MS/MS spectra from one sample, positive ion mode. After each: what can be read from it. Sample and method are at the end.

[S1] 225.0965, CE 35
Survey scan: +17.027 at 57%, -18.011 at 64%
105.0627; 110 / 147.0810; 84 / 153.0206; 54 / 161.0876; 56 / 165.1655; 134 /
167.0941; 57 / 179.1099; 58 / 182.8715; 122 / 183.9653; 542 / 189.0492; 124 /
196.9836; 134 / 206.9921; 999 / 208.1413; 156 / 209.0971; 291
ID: Best ion formula, uncertain: C8H17O7+. This ion alone may not settle the call. Some main peaks are unassigned, so the spectrum may be mixed. RT 481 s.

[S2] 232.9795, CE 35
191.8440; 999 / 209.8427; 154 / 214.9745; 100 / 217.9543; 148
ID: Likely inorganic or metal-containing ion. (p = 0.80). RT 488 s.

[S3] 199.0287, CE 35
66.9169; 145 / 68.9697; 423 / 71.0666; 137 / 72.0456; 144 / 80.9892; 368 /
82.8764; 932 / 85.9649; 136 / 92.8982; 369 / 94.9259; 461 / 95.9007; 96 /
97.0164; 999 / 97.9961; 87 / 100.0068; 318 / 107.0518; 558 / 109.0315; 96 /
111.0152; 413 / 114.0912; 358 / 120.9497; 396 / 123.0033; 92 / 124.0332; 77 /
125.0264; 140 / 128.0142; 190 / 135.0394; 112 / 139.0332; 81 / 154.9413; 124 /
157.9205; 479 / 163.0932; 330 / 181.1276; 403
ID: No confident formula. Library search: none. The spectrum may be mixed. RT 472 s.

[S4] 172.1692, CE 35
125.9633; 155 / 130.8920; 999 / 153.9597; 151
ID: Best ion formula, uncertain: C10H22NO+. Some main peaks are unassigned, so the spectrum may be mixed. RT 482 s.

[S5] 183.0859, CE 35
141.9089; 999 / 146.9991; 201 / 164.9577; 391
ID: The ion is C6H15O6+. This scan alone may not settle the call. Some main peaks are unassigned, so the spectrum may be mixed. The spectrum may be mixed. RT 478 s.

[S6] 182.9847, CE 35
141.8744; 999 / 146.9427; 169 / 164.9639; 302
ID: Likely inorganic or metal-containing ion. (p = 0.65) The spectrum may be mixed. RT 489 s.

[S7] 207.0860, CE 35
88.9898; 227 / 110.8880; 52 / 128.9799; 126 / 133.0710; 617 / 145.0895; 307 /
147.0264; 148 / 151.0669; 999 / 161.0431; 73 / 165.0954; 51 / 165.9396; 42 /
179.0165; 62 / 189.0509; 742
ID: The ion is C8H15O6+. This scan alone may not settle the call. Some main peaks are unassigned, so the spectrum may be mixed. The spectrum may be mixed. RT 483 s.

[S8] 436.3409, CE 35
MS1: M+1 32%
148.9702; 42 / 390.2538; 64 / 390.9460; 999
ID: Best ion formula, uncertain: C26H46NO4+. This scan alone may not settle the call. Some main peaks are unassigned, so the spectrum may be mixed. RT 487 s.

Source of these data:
Listed for the study as a whole: Petroselinum crispum, blank sample
Acquired on: LTQ-FT (Thermo Fisher Scientific)
This injection: cultivar: Paramount; organism: Petroselinum crispum; treatment: greenhouse grown, 34S labeled
Project: LC-MS analysis of parsley
Accession: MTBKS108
